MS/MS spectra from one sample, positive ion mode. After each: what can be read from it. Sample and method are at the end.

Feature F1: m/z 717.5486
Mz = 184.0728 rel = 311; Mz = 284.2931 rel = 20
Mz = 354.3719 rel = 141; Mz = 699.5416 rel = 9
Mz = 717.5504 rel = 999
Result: C39H78N2O7P+; most likely C39H77N2O7P as [M+H]+. No structure assigned. Elutes at 5.1 min.
Peak formulas, by exact mass: 184.0728 = C5H15NO4P+; 284.2931 = C18H38NO+; 354.3719 = C23H48NO+; 717.5504 = C39H78N2O7P+ (precursor)

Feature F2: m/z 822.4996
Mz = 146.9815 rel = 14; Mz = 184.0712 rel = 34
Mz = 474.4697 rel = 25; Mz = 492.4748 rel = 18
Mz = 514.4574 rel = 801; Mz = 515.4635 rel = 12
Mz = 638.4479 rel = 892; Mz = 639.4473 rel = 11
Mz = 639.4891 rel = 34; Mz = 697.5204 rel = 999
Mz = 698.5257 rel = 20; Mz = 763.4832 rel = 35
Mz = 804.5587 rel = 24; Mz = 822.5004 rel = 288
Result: Tentative composition C48H69N3NaO7+. This ion alone may not settle the call. Elutes at 5.2 min.
Peak formulas, by exact mass: 697.5204 = C47H69O4+ (CN3NaO3 lost); 822.5004 = C48H69N3NaO7+ (precursor)

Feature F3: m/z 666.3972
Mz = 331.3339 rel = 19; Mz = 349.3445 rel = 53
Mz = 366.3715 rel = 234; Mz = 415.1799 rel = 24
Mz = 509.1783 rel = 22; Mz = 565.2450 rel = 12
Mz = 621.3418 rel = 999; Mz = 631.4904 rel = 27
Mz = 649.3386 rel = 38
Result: Precursor loses C2H7N to 621.3418. Formula candidates: C39H56NO8+ (score 0.21, explains 70%). Elutes at 5.4 min.

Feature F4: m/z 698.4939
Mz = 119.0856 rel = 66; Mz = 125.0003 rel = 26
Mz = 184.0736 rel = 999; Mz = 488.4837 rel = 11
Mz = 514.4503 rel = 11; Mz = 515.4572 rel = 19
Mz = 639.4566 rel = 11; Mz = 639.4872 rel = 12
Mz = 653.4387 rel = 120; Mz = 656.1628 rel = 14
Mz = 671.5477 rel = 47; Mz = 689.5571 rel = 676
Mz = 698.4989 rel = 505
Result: Precursor loses C2H7N to 653.4387. Small ions: 119.0856 C9H11+. Elutes at 5.5 min.

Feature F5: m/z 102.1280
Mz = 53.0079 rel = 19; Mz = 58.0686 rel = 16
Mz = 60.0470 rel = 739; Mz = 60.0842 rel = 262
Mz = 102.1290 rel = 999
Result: Tentative composition C6H16N+. Elutes at 5.5 min.

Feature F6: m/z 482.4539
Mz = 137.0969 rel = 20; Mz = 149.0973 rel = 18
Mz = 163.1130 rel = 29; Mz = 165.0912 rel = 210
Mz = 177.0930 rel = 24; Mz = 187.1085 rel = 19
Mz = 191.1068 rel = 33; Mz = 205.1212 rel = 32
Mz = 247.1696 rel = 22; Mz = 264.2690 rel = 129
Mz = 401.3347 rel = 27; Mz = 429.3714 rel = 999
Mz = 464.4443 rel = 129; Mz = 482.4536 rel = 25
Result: Ion formula C30H60NO3+; adduct and structure open. Much of the strong signal is not assigned to this ion. Elutes at 5.6 min.

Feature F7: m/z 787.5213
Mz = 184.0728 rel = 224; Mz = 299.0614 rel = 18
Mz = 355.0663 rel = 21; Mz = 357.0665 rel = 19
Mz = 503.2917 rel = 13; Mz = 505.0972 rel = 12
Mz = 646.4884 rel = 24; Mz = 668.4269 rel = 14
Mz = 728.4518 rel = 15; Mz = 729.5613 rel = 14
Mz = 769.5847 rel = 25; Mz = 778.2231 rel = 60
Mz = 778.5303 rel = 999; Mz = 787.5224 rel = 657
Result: Tentative composition C41H76N2O10P+. Elutes at 5.6 min.

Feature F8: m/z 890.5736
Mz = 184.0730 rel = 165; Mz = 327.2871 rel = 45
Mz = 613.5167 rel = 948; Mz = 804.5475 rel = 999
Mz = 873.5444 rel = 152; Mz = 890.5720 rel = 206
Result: Tentative composition C46H85NO13P+. Likely class: Glycerophospholipids. Elutes at 5.6 min.
Peak formulas, by exact mass: 184.0730 = C5H15NO4P+; 327.2871 = C20H39O3+; 613.5167 = C40H69O4+; 873.5444 = C46H82O13P+ (NH3 lost); 890.5720 = C46H85NO13P+ (precursor)

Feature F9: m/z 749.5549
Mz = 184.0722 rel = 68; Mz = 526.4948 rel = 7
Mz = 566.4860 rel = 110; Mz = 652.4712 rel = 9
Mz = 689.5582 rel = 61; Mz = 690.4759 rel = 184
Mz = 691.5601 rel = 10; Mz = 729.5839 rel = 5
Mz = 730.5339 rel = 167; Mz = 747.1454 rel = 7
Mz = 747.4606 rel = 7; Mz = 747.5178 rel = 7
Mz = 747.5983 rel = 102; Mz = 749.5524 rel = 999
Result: Tentative composition C41H79N2NaO6P+. Likely class: Sphingolipids. Elutes at 5.6 min.

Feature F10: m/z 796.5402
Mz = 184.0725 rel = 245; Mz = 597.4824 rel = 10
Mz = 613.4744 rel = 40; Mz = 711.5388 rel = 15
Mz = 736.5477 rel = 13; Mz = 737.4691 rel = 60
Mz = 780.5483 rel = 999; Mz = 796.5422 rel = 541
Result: Tentative composition C44H79NO9P+. This scan alone may not settle the call. Elutes at 5.6 min.

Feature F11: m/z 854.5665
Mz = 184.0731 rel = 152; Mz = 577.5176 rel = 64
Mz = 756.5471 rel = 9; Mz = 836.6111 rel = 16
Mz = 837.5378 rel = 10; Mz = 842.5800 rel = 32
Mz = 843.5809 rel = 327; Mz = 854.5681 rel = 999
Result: Tentative composition C50H81NO8P+. Elutes at 5.7 min.

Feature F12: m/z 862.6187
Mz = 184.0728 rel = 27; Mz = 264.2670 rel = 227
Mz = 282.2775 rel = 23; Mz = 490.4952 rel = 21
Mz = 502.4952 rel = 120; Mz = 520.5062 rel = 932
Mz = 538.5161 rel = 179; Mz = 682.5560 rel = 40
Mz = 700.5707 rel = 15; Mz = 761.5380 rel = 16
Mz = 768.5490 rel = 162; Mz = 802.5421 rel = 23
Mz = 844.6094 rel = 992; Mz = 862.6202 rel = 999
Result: Tentatively the lipid Hex2Cer 34:1;O2 (C46H87NO13, [M+H]+). Elutes at 5.9 min.
Peak formulas, by exact mass: 264.2670 = C18H34N+; 502.4952 = C34H64NO+; 520.5062 = C34H66NO2+; 538.5161 = C34H68NO3+; 768.5490 = C39H78NO13+ (C7H10 lost); 844.6094 = C46H86NO12+ (H2O lost); 862.6202 = C46H88NO13+ (precursor)

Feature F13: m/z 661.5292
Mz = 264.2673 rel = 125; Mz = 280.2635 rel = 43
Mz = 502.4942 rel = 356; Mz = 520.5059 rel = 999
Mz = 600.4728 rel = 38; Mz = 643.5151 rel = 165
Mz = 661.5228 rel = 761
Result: Probably PE-Cer 34:1;O2, C36H73N2O6P, as [M+H]+. Elutes at 6.0 min.
Peak formulas, by exact mass: 264.2673 = C18H34N+; 280.2635 = C18H34NO+; 520.5059 = C34H66NO2+ (C2H8NO4P lost); 643.5151 = C36H72N2O5P+ (H2O lost); 661.5228 = C36H74N2O6P+ (precursor)

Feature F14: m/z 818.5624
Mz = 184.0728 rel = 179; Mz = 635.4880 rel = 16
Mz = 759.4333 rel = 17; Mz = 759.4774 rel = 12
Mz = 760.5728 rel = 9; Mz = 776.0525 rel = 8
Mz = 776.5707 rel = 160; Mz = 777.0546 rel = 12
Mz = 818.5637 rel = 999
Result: Tentative composition C47H81NO8P+. This scan alone may not settle the call. Elutes at 6.1 min.
Peak formulas, by exact mass: 184.0728 = C5H15NO4P+; 776.5707 = C46H81O7P+•; 818.5637 = C47H81NO8P+ (precursor)

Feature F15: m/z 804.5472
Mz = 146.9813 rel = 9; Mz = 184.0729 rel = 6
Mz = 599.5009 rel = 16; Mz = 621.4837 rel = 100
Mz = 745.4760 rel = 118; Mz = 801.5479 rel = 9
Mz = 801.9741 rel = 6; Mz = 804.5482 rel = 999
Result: C44H80NNaO8P+; most likely C44H80NO8P as [M+Na]+. No structure assigned. Likely class: Glycerophospholipids. Elutes at 6.1 min.
Peak formulas, by exact mass: 146.9813 = C2H5NaO4P+; 745.4760 = C41H71NaO8P+ (C3H9N lost); 804.5482 = C44H80NNaO8P+ (precursor)

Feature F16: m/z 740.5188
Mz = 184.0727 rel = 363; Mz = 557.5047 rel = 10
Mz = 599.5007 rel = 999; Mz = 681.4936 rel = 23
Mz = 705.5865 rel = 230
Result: Tentative composition C41H75NO8P+. Likely class: Glycerophospholipids. Elutes at 6.1 min.
Peak formulas, by exact mass: 184.0727 = C5H15NO4P+; 599.5007 = C39H67O4+ (C2H8NO4P lost)

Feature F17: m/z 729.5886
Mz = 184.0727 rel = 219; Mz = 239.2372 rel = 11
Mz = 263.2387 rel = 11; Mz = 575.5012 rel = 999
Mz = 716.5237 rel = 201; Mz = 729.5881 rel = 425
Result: Tentative composition C41H82N2O6P+. Elutes at 6.5 min.

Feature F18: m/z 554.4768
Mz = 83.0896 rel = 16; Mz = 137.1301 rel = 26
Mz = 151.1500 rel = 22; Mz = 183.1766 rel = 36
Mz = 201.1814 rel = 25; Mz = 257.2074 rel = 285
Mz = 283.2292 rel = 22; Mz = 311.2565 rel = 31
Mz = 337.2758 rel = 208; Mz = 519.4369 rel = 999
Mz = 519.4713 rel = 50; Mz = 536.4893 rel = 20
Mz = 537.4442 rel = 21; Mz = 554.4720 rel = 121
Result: Tentative composition C33H64NO5+. This spectrum alone may not be enough to confirm it. Elutes at 6.5 min.

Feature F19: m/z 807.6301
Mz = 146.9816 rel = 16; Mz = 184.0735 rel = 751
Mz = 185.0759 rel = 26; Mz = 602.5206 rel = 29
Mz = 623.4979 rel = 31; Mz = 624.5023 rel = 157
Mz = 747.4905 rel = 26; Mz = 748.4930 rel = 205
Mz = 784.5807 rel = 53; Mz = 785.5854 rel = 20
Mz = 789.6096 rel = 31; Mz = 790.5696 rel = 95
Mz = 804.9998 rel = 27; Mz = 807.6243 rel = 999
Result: C47H88N2O6P+; most likely C47H87N2O6P as [M+H]+. No structure assigned. This scan alone may not settle the call. Elutes at 6.6 min.
Peak formulas, by exact mass: 184.0735 = C5H15NO4P+; 624.5023 = C36H69N2O4P+•

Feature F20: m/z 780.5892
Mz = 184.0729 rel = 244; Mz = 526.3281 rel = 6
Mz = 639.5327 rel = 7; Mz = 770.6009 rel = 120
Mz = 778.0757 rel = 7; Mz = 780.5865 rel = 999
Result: Tentative composition C45H83NO7P+. Elutes at 6.9 min.
Peak formulas, by exact mass: 184.0729 = C5H15NO4P+; 780.5865 = C45H83NO7P+ (precursor)

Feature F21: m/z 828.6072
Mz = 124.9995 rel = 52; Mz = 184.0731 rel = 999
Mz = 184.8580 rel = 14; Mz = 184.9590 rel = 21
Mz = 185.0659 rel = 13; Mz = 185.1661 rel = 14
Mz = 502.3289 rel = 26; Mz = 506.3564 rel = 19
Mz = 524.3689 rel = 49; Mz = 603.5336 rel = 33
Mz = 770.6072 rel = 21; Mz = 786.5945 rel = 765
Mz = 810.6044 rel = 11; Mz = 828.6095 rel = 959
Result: C46H87NO9P+; most likely C46H86NO9P as [M+H]+. No structure assigned. Elutes at 6.9 min.
Peak formulas, by exact mass: 124.9995 = C2H6O4P+; 184.0731 = C5H15NO4P+; 524.3689 = C26H55NO7P+; 828.6095 = C46H87NO9P+ (precursor)

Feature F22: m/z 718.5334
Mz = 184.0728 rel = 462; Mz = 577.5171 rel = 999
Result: Tentative composition C39H77NO8P+. Likely class: Glycerophospholipids. Elutes at 6.9 min.
Peak formulas, by exact mass: 184.0728 = C5H15NO4P+; 577.5171 = C37H69O4+ (C2H8NO4P lost)

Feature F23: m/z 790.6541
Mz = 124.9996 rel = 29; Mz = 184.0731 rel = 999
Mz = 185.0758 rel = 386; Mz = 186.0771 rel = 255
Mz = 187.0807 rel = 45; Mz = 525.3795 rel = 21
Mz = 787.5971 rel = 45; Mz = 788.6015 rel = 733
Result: Tentative composition C45H91NO7P+. What was isolated is the M+2 isotope of that ion. Elutes at 7.0 min.

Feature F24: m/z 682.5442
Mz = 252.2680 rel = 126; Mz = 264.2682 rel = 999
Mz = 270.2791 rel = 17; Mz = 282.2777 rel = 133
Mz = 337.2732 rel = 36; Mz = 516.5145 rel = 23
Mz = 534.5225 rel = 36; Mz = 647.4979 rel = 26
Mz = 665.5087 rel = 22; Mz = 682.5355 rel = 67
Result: Formula candidates: C36H76NO10+ (score 0.16, explains 100%). Elutes at 7.2 min.

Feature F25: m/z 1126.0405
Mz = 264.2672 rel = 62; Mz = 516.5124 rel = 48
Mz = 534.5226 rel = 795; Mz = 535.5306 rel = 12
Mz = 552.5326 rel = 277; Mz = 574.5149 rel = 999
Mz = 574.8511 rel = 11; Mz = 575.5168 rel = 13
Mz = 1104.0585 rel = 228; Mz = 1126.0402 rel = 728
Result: Tentative composition C70H138N2NaO6+. Much of the strong signal is not assigned to this ion. Elutes at 7.2 min.

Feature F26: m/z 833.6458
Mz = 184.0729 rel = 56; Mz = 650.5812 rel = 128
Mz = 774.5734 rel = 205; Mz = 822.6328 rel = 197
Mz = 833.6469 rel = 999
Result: Probably SM 42:3;O2, C47H91N2O6P, as [M+Na]+. Elutes at 7.4 min.

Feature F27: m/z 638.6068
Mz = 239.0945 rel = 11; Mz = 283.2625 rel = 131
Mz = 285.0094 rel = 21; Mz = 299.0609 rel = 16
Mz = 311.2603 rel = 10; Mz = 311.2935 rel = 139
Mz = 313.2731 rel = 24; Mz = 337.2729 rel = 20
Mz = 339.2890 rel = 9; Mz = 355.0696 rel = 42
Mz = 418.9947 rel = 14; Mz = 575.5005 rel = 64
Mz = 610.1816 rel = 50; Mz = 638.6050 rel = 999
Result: Tentative composition C40H80NO4+. Elutes at 7.6 min.
Peak formulas, by exact mass: 283.2625 = C18H35O2+; 311.2935 = C20H39O2+; 313.2731 = C19H37O3+; 337.2729 = C21H37O3+; 339.2890 = C21H39O3+; 638.6050 = C40H80NO4+ (precursor)

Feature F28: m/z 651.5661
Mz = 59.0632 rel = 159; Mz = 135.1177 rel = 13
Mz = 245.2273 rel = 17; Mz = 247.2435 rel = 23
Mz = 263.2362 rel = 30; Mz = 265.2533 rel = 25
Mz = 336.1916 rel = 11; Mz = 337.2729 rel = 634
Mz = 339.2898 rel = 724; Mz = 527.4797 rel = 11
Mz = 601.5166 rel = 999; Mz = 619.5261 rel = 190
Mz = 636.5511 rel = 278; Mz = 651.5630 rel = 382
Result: Formula candidates: C39H75N2O5+ (score 0.50, explains 75%). Elutes at 7.7 min.

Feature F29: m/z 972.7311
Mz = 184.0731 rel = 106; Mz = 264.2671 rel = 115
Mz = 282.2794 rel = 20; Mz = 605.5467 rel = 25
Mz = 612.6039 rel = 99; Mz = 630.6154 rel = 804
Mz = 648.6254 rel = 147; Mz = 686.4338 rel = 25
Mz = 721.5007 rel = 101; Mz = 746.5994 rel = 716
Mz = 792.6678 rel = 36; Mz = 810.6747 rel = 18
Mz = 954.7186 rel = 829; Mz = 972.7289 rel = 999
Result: Tentatively the lipid Hex2Cer 42:2;O2 (C54H101NO13, [M+H]+). Elutes at 7.7 min.
Peak formulas, by exact mass: 184.0731 = C9H12O4+•; 264.2671 = C18H34N+; 630.6154 = C42H80NO2+; 648.6254 = C42H82NO3+; 792.6678 = C48H90NO7+ (C6H12O6 lost); 954.7186 = C54H100NO12+ (H2O lost); 972.7289 = C54H102NO13+ (precursor)

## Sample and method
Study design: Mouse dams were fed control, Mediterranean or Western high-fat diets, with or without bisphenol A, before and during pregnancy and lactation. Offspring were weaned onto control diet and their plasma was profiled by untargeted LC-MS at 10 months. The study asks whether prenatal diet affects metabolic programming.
Sample: run type: pooled QC
Data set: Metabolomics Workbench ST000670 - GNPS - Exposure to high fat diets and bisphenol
